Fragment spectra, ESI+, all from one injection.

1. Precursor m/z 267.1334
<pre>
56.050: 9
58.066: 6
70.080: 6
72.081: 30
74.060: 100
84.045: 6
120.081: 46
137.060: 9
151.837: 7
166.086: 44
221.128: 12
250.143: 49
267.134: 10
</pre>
[M+H]+ of C13H18N2O4; probably H-Thr-Phe-OH, CC(O)C(N)C(=O)NC(Cc1ccccc1)C(=O)O or a near isomer. Class: Carboxylic acids and derivatives. Confidence 0.82. It comes off at 0.9 min.
Assigned peaks: m/z 267.134 C13H19N2O4+ precursor; m/z 221.128 C12H17N2O2+ (loss of CH2O2); m/z 166.086 C9H12NO2+ (loss of C4H7NO2); m/z 137.060 C8H9O2+ (loss of C5H10N2O2); m/z 120.081 C8H10N+ (loss of C5H9NO4); m/z 84.045 C4H6NO+ (loss of C9H13NO3); m/z 74.060 C3H8NO+ (loss of C10H11NO3); m/z 72.081 C4H10N+ (loss of C9H9NO4); m/z 58.066 C3H8N+; m/z 56.050 C3H6N+
Chance of each structure for C13H18N2O4 [M+H]+: H-Thr-Phe-OH, CC(O)C(N)C(=O)NC(Cc1ccccc1)C(=O)O: 0.82; other: 0.18

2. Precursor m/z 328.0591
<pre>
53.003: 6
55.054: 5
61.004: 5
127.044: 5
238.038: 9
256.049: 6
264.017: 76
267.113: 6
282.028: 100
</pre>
Tentative formulas, best first: C13H15NO7P+ (score 0.10, explains 81%). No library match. It comes off at 1.7 min.

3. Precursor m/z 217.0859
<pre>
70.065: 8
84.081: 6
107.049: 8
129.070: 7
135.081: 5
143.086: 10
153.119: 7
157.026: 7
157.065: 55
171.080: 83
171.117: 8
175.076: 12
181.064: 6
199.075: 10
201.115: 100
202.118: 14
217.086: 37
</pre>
Composition C13H13O3+; not identified further. Confidence 0.95. It comes off at 3.1 min.
Assigned peaks: m/z 217.086 C13H13O3+ precursor; m/z 199.075 C13H11O2+ (loss of H2O); m/z 181.064 C13H9O+ (loss of 2 H2O); m/z 175.076 C11H11O2+ (loss of C2H2O); m/z 171.080 C12H11O+ (loss of CH2O2); m/z 157.065 C11H9O+ (loss of C2H4O2); m/z 143.086 C11H11+ (loss of C2H2O3); m/z 135.081 C9H11O+ (loss of C4H2O2); m/z 129.070 C10H9+ (loss of C3H4O3); m/z 107.049 C7H7O+ (loss of C6H6O2)

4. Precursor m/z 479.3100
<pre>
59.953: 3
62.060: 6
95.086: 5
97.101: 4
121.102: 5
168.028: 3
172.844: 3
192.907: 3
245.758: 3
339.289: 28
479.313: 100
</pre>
Best ion formula, uncertain: C26H43N2O6+. Confidence 0.66. It comes off at 6.4 min.
Assigned peaks: m/z 479.313 C26H43N2O6+ precursor; m/z 339.289 C21H39O3+ (loss of C5H4N2O3); m/z 121.102 C9H13+; m/z 97.101 C7H13+; m/z 95.086 C7H11+; m/z 62.060 C2H8NO+
Chance of each structure for C26H42N2O6 [M+H]+: (2,4-dinitrophenyl) icosanoate, CCCCCCCCCCCCCCCCCCCC(=O)Oc1ccc([N+](=O)[O-])cc1[N+](=O)[O-]: 0.11; other: 0.89

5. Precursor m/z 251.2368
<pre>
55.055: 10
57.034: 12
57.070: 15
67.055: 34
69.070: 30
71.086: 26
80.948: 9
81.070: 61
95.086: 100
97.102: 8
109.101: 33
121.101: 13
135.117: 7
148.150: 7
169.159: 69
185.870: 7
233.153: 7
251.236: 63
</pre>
Ion C17H31O+, likely [M+H]+ of C17H30O; structure open. Class: Organooxygen compounds. Confidence 0.84. It comes off at 6.9 min.
Assigned peaks: m/z 251.236 C17H31O+ precursor; m/z 169.159 C11H21O+ (loss of C6H10); m/z 135.117 C10H15+ (loss of C7H16O); m/z 121.101 C9H13+ (loss of C8H18O); m/z 109.101 C8H13+ (loss of C9H18O); m/z 97.102 C7H13+ (loss of C10H18O); m/z 95.086 C7H11+ (loss of C10H20O); m/z 81.070 C6H9+ (loss of C11H22O); m/z 71.086 C5H11+ (loss of C12H20O); m/z 69.070 C5H9+ (loss of C12H22O); m/z 67.055 C5H7+ (loss of C12H24O); m/z 57.070 C4H9+ (loss of C13H22O); m/z 57.034 C3H5O+ (loss of C14H26); m/z 55.055 C4H7+ (loss of C13H24O)
Chance of each structure for C17H30O [M+H]+: CCCCCCCCC(=O)C=CC1CCCCC1 (in silico): 0.11; other: 0.89

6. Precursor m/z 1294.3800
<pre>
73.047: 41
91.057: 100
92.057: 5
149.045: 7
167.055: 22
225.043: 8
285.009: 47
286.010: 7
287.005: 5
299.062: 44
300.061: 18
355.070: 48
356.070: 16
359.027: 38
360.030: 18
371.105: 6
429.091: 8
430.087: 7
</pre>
Likely siloxane background ion. Confidence 0.95. It comes off at 11.6 min.

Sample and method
Organism or sample type: Mus musculus
Instrument: Q Exactive
Latitude and longitude as deposited: 42.06 N, 87.67 W
Strain: C57BL/6N
Time: post stress
Sleep: sleep deprivation
Method: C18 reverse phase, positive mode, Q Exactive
Treatment: BBS (control)
Extract: methanol-water (1:1)
Material: stool
Data set: ONR Primary - Stool
